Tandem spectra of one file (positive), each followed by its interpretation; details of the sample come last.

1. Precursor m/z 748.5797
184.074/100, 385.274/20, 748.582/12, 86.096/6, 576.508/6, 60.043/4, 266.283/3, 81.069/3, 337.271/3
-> Probably PC 33:0, C41H82NO8P, as [M+H]+. RT 980 s.
Annotated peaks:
- m/z 86.096 C5H12N+
- m/z 576.508 C33H71NO4P+
- m/z 748.582 precursor

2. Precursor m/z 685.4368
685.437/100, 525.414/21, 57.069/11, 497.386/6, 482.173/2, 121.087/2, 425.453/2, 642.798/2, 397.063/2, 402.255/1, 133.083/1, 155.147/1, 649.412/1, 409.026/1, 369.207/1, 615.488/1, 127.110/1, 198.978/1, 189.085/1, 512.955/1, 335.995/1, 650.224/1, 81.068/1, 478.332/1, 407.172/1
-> [M+Na]+ of C42H63O4P, probably Tris(2,4-di-tert-butylphenyl)phosphate, CC(C)(C)c1ccc(OP(=O)(Oc2ccc(C(C)(C)C)cc2C(C)(C)C)Oc2ccc(C(C)(C)C)cc2C(C)(C)C)c(C(C)(C)C)c1. This ion alone may not settle the call. RT 956 s.
Annotated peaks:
- m/z 57.069 C4H9+ (piece *C(C)(C)C)
- m/z 685.437 precursor

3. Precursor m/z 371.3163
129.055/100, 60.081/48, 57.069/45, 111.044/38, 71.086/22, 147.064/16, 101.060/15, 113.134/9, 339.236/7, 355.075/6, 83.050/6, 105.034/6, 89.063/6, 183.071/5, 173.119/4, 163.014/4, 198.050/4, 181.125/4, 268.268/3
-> [M+H]+ of C22H42O4, probably Di(2-ethylhexyl) adipate, CCCCC(CC)COC(=O)CCCCC(=O)OCC(CC)CCCC. RT 945 s.
Annotated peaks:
- m/z 57.069 C4H9+ (piece *CCCC)
- m/z 71.086 C5H11+
- m/z 83.050 C5H7O+
- m/z 101.060 C5H9O2+
- m/z 105.034 C7H5O+
- m/z 111.044 C6H7O2+
- m/z 113.134 C8H17+ (piece *CC(CC)CCCC)
- m/z 129.055 C6H9O3+
- m/z 147.064 C6H11O4+
Structure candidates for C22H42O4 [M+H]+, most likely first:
- 83% Di(2-ethylhexyl) adipate, CCCCC(CC)COC(=O)CCCCC(=O)OCC(CC)CCCC
- 17% other

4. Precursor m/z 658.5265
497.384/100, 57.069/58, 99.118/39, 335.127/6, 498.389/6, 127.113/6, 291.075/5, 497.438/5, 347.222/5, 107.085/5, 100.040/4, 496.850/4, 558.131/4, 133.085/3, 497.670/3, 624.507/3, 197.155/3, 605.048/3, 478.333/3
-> C37H72NO8+; most likely C37H68O8 as [M+NH4]+. No structure assigned. RT 942 s.
Annotated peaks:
- m/z 57.069 C4H9+
- m/z 99.118 C7H15+
- m/z 107.085 C8H11+
- m/z 127.113 C8H15O+
- m/z 347.222 C21H31O4+
- m/z 497.384 C29H53O6+
- m/z 497.438 C34H57O2+
Structure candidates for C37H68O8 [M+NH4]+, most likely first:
- 48% CCCCC(CC)C(=O)OCC(COC(=O)C(CC)CCCC)(COC(=O)C(CC)CCCC)COC(=O)C(CC)CCCC
- 4% CCCC(CCC)C(=O)OCC(COC(=O)C(CCC)CCC)(COC(=O)C(CCC)CCC)COC(=O)C(CCC)CCC
- 48% other

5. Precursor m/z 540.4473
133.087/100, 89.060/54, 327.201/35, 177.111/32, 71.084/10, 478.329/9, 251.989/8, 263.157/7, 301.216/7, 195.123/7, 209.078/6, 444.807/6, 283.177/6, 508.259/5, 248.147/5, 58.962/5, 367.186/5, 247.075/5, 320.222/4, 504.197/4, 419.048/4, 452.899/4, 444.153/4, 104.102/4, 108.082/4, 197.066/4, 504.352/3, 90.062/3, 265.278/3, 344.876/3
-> Ion formula probably C28H62NO8+. RT 936 s.
Annotated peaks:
- m/z 71.084 C5H11+
- m/z 195.123 C8H19O5+
- m/z 248.147 C11H22NO5+
- m/z 283.177 C12H27O7+
- m/z 327.201 C14H31O8+
Structure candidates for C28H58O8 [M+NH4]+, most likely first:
- 48% CCCCCCCCCCCCCCOCCOCCOCCOCCOCCOCCOCCO
- 52% other

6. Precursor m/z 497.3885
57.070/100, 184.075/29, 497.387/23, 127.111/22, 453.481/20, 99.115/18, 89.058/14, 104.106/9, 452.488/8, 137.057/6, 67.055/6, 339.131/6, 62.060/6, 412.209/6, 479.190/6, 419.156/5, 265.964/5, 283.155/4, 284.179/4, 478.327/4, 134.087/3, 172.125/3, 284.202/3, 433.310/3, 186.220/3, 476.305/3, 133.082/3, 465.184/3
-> No annotation. RT 955 s.

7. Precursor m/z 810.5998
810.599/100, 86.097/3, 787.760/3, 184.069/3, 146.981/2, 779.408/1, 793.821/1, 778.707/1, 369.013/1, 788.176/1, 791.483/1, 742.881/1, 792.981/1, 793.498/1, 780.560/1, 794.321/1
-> C46H85NO8P+; most likely C46H84NO8P as [M+H]+. No structure assigned. RT 949 s.

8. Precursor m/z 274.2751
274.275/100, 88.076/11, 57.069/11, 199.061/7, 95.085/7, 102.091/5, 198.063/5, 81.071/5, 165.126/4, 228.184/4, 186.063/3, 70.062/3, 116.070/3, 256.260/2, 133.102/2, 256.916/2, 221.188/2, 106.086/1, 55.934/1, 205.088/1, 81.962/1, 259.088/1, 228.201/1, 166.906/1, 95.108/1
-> C16H36NO2+; most likely C16H35NO2 as [M+H]+. No structure assigned. RT 948 s.
Annotated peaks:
- m/z 57.069 C4H9+
- m/z 81.071 C6H9+
- m/z 88.076 C4H10NO+
- m/z 95.085 C7H11+
- m/z 102.091 C5H12NO+
- m/z 106.086 C4H12NO2+
- m/z 274.275 precursor
Structure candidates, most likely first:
- 43% Lauryldiethanolamine, CCCCCCCCCCCCN(CCO)CCO as [M+H]+
- 6% Palmitic acid, CCCCCCCCCCCCCCCC(=O)O as [M+NH4]+
- 51% other

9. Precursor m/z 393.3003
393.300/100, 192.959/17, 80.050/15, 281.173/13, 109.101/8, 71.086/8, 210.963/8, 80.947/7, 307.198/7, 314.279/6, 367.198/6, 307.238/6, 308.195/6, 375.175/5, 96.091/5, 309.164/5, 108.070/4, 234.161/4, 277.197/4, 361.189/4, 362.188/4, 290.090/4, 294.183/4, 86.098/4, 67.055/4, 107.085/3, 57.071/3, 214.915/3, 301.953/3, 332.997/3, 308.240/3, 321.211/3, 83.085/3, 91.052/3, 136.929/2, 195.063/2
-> No annotation. RT 943 s.

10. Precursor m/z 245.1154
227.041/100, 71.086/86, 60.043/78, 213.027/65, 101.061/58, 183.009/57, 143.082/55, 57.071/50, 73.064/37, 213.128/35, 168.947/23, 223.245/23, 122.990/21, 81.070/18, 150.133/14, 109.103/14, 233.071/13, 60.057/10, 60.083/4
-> Unknown. RT 954 s.

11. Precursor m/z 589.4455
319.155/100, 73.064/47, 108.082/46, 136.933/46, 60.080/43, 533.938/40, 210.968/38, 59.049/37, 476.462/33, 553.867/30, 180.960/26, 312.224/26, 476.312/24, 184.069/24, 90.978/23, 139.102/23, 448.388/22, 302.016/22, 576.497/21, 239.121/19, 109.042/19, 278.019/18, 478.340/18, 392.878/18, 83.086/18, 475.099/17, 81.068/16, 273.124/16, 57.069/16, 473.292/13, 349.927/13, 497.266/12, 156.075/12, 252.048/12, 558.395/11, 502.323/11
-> Unassigned. RT 972 s.

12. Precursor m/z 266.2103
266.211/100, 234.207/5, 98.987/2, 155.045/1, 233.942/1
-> The ion is C14H29NNaO2+. This ion alone may not settle the call. RT 948 s.

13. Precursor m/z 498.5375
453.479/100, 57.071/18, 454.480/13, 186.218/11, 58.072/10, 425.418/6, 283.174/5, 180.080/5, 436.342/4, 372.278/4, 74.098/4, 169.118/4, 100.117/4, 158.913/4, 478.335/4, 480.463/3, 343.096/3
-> Precursor loses C2H7N to 453.479. RT 964 s.

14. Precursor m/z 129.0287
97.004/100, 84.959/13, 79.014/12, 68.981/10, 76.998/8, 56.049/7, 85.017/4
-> Ranked ion formulas (unconfirmed): C4H5N2O3+ (score 0.47, explains 58%). RT 971 s.

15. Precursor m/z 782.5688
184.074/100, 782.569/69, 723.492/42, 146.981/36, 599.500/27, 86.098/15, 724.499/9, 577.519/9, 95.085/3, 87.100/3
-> Ion formula probably C42H82NNaO8P+. RT 972 s.
Annotated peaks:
- m/z 86.098 C5H12N+
- m/z 146.981 C2H5NaO4P+
- m/z 723.492 C39H73NaO8P+ (C3H9N lost)
- m/z 782.569 precursor

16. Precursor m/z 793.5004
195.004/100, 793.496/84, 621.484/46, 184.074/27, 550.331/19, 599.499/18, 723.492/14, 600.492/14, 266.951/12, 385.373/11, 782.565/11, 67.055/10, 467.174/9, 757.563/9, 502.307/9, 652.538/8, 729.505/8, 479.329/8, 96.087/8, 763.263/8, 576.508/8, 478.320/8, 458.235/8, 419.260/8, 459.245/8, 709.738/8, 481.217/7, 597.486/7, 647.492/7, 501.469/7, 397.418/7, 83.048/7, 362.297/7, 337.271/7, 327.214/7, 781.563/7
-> Ion formula probably C42H75NaO10P+. RT 962 s.
Annotated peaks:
- m/z 67.055 C5H7+
- m/z 83.048 C5H7O+
- m/z 266.951 C4H5NaO10P+
- m/z 459.245 C21H41NaO7P+
- m/z 793.496 precursor

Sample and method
Mass spectrometer: 6545 Q-TOF LC/MS
Study design: Bronchoalveolar lavage fluid from mice with or without induced acute respiratory distress syndrome (ARDS) was profiled by untargeted LC-MS/MS. ARDS mice received sham, LPS, or engineered extracellular vesicles (IL4 or IL10) treatments, compared with healthy controls.
This injection: run type: blank
Study: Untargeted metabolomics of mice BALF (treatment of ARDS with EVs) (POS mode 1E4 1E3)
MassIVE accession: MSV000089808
